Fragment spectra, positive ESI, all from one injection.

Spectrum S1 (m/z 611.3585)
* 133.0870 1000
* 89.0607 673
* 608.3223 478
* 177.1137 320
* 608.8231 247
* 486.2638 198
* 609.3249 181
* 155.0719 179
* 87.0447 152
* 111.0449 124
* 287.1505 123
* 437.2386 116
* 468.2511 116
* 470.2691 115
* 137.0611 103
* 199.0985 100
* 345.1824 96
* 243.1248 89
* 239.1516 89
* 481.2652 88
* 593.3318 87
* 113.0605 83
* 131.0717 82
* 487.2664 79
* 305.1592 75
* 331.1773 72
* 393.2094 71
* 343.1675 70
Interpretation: Small ions: 137.0611 C8H9O2+, 133.0870 C6H13O3+, 113.0605 C6H9O2+, 111.0449 C6H7O2+, 89.0607 C4H9O2+, 87.0447 C4H7O2+. tR 3.8 min.

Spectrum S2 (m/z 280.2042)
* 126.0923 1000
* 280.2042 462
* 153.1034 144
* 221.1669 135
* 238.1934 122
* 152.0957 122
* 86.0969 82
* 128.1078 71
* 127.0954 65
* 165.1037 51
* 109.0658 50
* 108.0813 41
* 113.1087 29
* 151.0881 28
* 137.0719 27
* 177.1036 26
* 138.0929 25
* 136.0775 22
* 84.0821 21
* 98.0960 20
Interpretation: Precursor loses C2H2O to 238.1934. Candidate ion formulas, none certain: C15H26N3O2+ 0.51. If right, neutral C15H25N3O2, [M+H]+. Under C15H26N3O2+: peaks explained: 221.1669 C13H21N2O+, 165.1037 C9H13N2O+, 153.1034 C8H13N2O+, 128.1078 C7H14NO+, 126.0923 C7H12NO+, 109.0658 C7H9O+, 108.0813 C7H10N+, 86.0969 C5H12N+. tR 3.8 min.

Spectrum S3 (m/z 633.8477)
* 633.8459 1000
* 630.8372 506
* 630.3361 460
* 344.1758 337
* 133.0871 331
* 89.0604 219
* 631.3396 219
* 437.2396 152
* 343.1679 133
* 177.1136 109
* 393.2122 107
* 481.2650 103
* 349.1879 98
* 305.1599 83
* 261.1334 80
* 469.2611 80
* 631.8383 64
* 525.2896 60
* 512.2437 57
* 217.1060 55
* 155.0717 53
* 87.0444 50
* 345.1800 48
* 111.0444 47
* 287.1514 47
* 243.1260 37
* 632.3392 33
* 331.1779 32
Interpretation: Small ions: 133.0871 C6H13O3+, 89.0604 C4H9O2+, 87.0444 C4H7O2+. tR 3.8 min.

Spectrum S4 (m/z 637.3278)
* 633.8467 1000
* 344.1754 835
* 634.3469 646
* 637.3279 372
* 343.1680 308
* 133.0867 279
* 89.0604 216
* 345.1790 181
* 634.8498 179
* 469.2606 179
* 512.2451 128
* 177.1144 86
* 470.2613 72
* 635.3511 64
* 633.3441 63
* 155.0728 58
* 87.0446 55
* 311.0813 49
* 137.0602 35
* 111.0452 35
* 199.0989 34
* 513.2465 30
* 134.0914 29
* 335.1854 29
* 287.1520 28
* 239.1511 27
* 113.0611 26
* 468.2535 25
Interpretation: Small ions: 89.0604 C4H9O2+, 87.0446 C4H7O2+. tR 3.8 min.

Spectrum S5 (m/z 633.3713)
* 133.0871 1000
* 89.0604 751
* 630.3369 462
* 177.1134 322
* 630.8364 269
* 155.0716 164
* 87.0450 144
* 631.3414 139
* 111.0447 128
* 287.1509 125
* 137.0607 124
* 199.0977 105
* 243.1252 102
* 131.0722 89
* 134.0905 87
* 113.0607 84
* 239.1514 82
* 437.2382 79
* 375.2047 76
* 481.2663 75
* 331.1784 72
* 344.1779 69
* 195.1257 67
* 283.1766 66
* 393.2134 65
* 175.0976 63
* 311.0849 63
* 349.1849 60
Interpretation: Small ions: 155.0716 C8H11O3+, 133.0871 C6H13O3+, 113.0607 C6H9O2+, 89.0604 C4H9O2+, 87.0450 C4H7O2+. tR 3.8 min.

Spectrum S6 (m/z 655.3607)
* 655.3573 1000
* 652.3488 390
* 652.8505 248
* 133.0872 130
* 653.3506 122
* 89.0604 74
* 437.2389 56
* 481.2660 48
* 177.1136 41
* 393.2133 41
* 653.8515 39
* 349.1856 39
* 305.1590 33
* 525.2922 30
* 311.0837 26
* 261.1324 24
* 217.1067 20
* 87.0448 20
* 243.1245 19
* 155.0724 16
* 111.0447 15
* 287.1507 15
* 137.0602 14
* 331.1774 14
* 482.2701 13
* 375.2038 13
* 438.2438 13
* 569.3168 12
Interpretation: Small ions: 133.0872 C6H13O3+, 89.0604 C4H9O2+, 87.0448 C4H7O2+. tR 3.9 min.

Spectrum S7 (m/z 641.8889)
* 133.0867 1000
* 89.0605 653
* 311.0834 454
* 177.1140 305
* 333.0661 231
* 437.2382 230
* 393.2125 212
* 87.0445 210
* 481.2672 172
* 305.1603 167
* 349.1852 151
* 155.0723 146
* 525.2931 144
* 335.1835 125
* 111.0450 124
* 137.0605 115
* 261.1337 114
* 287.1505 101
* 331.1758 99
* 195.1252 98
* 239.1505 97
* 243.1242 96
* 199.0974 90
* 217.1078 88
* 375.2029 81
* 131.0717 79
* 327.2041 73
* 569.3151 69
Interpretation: Small ions: 111.0450 C6H7O2+, 89.0605 C4H9O2+, 87.0445 C4H7O2+. tR 3.9 min.

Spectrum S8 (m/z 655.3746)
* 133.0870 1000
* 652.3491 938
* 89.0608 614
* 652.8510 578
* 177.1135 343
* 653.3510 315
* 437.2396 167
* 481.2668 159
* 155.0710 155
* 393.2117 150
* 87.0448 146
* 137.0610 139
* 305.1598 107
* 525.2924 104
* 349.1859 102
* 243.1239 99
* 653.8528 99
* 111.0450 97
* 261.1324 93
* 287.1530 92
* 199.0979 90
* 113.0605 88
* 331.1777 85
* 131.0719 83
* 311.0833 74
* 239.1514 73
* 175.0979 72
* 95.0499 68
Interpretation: Small ions: 133.0870 C6H13O3+, 113.0605 C6H9O2+, 111.0450 C6H7O2+, 95.0499 C6H7O+, 89.0608 C4H9O2+, 87.0448 C4H7O2+. tR 3.9 min.

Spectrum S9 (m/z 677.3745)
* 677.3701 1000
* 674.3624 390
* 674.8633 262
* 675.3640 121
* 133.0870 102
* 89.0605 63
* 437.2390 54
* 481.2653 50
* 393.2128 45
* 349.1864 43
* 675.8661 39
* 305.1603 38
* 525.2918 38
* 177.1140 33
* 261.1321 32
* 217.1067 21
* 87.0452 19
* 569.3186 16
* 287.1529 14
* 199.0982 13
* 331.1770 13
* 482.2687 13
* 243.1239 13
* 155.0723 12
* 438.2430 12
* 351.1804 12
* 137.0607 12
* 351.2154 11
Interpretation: Small ions: 133.0870 C6H13O3+, 89.0605 C4H9O2+. tR 3.9 min.

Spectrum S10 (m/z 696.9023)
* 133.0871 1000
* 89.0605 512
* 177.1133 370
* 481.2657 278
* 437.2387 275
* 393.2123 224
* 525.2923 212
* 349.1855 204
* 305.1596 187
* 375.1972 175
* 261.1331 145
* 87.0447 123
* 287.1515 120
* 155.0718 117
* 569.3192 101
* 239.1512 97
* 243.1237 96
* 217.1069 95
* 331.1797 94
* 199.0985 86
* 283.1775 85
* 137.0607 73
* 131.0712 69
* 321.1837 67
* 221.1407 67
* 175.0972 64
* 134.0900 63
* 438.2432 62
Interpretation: Small ions: 133.0871 C6H13O3+, 131.0712 C6H11O3+, 89.0605 C4H9O2+, 87.0447 C4H7O2+. tR 3.9 min.

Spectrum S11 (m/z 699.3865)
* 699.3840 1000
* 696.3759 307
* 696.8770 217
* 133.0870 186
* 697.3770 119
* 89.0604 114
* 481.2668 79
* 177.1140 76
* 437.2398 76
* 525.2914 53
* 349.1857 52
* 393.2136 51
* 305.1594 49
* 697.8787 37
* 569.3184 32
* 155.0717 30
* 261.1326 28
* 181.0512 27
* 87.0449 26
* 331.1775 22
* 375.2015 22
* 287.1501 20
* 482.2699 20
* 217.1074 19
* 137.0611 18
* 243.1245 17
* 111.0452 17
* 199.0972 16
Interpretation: Small ions: 137.0611 C8H9O2+, 133.0870 C6H13O3+, 111.0452 C6H7O2+, 89.0604 C4H9O2+, 87.0449 C4H7O2+. tR 3.9 min.

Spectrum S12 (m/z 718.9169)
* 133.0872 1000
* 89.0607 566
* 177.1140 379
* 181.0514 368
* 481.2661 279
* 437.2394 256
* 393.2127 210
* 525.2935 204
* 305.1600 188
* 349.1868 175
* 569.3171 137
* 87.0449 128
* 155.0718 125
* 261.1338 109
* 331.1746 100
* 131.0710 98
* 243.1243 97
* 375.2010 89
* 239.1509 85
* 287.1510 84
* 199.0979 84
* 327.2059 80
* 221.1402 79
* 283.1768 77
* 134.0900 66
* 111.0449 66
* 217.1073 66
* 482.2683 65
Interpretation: Small ions: 133.0872 C6H13O3+, 111.0449 C6H7O2+, 89.0607 C4H9O2+, 87.0449 C4H7O2+. tR 3.9 min.

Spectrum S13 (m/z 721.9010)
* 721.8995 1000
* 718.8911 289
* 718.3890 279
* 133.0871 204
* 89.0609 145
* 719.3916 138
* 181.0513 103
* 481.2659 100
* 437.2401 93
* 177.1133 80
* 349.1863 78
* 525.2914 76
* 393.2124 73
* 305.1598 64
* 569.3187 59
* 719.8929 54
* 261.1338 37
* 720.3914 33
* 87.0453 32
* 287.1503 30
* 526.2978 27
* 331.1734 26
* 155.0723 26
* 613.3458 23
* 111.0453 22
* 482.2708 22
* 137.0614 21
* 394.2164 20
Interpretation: Small ions: 133.0871 C6H13O3+, 111.0453 C6H7O2+, 89.0609 C4H9O2+, 87.0453 C4H7O2+. tR 4.0 min.

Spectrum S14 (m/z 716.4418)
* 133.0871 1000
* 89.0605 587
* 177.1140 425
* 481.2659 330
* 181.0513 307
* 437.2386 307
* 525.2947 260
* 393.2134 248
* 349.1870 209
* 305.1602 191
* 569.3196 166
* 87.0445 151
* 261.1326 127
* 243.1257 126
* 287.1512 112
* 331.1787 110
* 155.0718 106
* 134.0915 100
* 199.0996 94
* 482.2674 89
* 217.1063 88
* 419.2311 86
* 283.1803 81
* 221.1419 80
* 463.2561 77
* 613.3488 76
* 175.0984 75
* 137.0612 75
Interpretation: Small ions: 137.0612 C8H9O2+, 133.0871 C6H13O3+, 89.0605 C4H9O2+, 87.0445 C4H7O2+. tR 4.0 min.

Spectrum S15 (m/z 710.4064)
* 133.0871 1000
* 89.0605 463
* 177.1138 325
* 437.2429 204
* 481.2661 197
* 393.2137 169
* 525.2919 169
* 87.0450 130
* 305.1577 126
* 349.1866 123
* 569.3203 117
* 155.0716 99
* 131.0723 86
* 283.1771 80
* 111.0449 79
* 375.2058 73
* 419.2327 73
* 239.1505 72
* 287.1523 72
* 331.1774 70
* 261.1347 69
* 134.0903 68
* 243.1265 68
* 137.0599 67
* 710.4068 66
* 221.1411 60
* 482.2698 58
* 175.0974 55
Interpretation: Small ions: 155.0716 C8H11O3+, 133.0871 C6H13O3+, 111.0449 C6H7O2+, 89.0605 C4H9O2+, 87.0450 C4H7O2+. tR 4.0 min.

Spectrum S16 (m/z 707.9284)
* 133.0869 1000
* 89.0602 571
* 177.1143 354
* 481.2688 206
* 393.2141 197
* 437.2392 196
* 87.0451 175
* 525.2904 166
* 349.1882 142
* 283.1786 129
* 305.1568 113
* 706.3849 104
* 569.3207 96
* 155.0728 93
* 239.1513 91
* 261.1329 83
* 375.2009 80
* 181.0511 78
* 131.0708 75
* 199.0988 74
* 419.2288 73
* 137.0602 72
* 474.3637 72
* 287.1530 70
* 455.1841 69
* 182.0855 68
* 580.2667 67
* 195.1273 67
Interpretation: Small ions: 133.0869 C6H13O3+, 89.0602 C4H9O2+, 87.0451 C4H7O2+. tR 4.0 min.

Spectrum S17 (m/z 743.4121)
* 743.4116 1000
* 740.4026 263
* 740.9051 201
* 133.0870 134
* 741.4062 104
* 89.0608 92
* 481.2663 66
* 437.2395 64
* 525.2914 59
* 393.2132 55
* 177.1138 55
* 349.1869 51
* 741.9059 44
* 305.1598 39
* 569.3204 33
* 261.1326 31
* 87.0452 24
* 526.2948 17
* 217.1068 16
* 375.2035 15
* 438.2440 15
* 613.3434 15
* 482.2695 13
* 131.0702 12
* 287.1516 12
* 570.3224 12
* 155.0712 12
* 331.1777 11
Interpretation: Small ions: 133.0870 C6H13O3+, 89.0608 C4H9O2+, 87.0452 C4H7O2+. tR 4.0 min.

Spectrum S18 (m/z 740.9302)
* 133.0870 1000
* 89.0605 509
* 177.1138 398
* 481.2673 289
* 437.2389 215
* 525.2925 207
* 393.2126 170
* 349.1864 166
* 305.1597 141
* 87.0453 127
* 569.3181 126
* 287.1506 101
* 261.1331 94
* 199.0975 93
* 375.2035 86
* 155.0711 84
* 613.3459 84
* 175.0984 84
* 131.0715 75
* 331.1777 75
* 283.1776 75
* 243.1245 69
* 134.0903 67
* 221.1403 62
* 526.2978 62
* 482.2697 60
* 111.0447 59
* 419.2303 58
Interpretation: Small ions: 133.0870 C6H13O3+, 131.0715 C6H11O3+, 89.0605 C4H9O2+, 87.0453 C4H7O2+. tR 4.0 min.

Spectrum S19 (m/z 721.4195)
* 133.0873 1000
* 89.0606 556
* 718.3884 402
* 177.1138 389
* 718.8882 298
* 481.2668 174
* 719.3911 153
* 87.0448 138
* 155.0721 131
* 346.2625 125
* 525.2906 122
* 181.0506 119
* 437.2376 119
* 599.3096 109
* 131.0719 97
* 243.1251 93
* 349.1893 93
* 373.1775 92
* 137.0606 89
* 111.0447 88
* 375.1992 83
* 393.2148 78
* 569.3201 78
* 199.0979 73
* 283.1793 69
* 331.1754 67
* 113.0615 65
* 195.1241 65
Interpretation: Small ions: 89.0606 C4H9O2+, 87.0448 C4H7O2+. Candidate ion formulas, none certain: C32H66O15P+ 0.09. tR 4.0 min.

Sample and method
Organism: Homo sapiens
Instrument: impact
Preparation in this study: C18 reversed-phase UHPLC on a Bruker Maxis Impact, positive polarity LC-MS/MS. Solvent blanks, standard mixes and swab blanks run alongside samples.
This injection: material: Urine; method: C18 RP-UHPLC, positive mode, Bruker Maxis Impact
Title: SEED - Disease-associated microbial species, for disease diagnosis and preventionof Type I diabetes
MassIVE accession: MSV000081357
